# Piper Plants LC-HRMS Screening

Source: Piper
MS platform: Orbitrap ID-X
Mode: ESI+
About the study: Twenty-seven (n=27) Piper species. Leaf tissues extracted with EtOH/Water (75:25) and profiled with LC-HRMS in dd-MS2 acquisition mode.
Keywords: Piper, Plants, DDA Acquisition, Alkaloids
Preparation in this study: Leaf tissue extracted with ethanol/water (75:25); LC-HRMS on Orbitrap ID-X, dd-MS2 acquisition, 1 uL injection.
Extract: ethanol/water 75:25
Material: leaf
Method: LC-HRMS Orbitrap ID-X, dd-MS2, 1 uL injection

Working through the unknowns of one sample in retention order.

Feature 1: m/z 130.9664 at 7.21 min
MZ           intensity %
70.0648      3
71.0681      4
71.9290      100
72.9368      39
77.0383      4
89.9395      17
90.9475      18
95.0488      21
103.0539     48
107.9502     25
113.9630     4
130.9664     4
Likely inorganic or metal-containing ion.

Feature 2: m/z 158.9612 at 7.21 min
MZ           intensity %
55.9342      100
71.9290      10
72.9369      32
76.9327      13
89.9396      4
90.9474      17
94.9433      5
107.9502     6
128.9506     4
Likely inorganic or metal-containing ion.

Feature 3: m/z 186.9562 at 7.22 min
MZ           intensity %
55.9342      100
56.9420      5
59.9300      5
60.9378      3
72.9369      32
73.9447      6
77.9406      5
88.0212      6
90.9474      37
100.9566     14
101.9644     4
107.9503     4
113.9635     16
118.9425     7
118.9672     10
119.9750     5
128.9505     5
Likely inorganic or metal-containing ion.

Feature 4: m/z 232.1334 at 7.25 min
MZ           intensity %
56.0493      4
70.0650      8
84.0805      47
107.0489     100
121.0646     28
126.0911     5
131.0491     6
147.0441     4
Likely formula C14H17NO2 ([M+H]+, ion C14H18NO2+).
Annotated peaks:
- m/z 70.0650 C4H8N+
- m/z 84.0805 C5H10N+
- m/z 107.0489 C7H7O+
- m/z 121.0646 C8H9O+
- m/z 126.0911 C7H12NO+
- m/z 131.0491 C9H7O+
Candidates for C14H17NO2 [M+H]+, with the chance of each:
- 2-[(2-hydroxyphenyl)methyl]-1-azabicyclo[2.2.2]octan-3-one, O=C1C2CCN(CC2)C1Cc1ccccc1O, p=0.14
- 2-[(4-hydroxyphenyl)methyl]-1-azabicyclo[2.2.2]octan-3-one, O=C1C2CCN(CC2)C1Cc1ccc(O)cc1, p=0.06
- O=C(CCc1ccc(O)cc1)N1C=CCCC1 (in silico), p=0.03
- not listed, p=0.77

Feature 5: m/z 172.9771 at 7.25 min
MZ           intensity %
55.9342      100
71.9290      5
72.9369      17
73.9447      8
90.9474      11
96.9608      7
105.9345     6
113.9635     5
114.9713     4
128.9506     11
Likely inorganic or metal-containing ion.

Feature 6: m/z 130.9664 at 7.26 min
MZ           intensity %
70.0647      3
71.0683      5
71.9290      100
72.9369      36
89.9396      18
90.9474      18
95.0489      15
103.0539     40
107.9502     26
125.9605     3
Likely inorganic or metal-containing ion.

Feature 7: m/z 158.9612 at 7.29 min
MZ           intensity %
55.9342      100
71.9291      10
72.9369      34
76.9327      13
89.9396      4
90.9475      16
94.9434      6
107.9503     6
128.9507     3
Likely inorganic or metal-containing ion.

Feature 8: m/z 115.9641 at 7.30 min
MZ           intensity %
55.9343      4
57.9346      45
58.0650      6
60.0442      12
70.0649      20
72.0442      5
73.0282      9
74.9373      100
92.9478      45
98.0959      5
Probably not a sample metabolite as such: nickel adduct ion, NiC2H4NO+.

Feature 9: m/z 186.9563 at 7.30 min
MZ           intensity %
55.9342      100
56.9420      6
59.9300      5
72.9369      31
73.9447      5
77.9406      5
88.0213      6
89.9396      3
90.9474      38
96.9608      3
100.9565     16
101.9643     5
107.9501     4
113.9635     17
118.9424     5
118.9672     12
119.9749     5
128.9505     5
Likely inorganic or metal-containing ion.

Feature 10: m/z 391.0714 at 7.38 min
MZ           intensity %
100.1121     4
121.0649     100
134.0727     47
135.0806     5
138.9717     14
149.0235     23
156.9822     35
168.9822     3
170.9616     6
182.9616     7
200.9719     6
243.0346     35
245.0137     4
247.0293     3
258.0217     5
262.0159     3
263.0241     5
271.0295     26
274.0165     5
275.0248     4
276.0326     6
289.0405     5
Fragments with one fitting formula: 121.0649 C8H9O+. Formula candidates: C16H15N4O6S+, score 0.10.

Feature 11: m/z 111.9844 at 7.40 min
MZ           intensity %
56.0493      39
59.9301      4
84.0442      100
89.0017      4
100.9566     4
Likely inorganic or metal-containing ion. A better scan would help confirm this.

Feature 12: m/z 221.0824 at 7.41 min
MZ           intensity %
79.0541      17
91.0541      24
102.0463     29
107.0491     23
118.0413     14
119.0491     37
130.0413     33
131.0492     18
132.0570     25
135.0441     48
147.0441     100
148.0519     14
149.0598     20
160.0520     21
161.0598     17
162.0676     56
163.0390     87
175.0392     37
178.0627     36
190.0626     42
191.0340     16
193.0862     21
Precursor loses CO to 193.0862, C2H6O to 175.0392, C2H4O2 to 161.0598. Fragments with one fitting formula: 107.0491 C7H7O+, 91.0541 C7H7+, 79.0541 C6H7+. Possible markers: 91.0541 (benzyl or tropylium).

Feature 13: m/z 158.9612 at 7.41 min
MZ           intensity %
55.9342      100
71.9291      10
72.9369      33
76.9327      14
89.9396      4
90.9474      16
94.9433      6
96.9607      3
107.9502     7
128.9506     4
Likely inorganic or metal-containing ion.

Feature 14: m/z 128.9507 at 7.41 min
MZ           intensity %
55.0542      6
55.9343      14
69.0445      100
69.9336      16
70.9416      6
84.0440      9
Tentative composition C2H3Cl2O2+. This spectrum alone may not be enough to confirm it. Much of the strong signal is not assigned to this ion.

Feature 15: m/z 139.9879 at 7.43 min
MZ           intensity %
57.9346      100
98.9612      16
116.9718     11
Likely inorganic or metal-containing ion.

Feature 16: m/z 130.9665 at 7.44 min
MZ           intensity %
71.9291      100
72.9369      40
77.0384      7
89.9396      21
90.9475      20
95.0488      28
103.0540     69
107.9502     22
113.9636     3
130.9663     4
Likely inorganic or metal-containing ion.

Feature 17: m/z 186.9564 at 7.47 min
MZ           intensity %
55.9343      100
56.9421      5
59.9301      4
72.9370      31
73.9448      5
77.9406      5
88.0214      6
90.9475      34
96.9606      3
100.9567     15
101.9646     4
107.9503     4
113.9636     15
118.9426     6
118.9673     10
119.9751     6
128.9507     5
Likely inorganic or metal-containing ion.

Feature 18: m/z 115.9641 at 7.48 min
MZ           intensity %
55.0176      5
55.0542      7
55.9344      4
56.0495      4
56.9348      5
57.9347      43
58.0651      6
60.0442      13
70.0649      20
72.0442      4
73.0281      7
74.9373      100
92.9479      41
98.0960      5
Probably not a sample metabolite as such: nickel adduct ion, NiC2H4NO+.

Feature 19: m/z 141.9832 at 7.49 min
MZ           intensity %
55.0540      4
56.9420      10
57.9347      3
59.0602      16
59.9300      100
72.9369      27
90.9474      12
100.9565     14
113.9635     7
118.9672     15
Likely inorganic or metal-containing ion.

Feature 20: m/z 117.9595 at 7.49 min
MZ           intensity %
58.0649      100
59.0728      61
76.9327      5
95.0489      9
Unknown.

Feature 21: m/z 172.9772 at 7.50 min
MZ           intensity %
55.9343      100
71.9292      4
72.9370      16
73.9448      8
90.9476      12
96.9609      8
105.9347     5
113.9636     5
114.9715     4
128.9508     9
Likely inorganic or metal-containing ion.

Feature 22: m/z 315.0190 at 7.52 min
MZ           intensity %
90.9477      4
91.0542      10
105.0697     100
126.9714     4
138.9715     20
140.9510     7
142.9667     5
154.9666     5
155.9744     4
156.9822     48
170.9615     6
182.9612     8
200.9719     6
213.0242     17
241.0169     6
Likely inorganic or metal-containing ion.
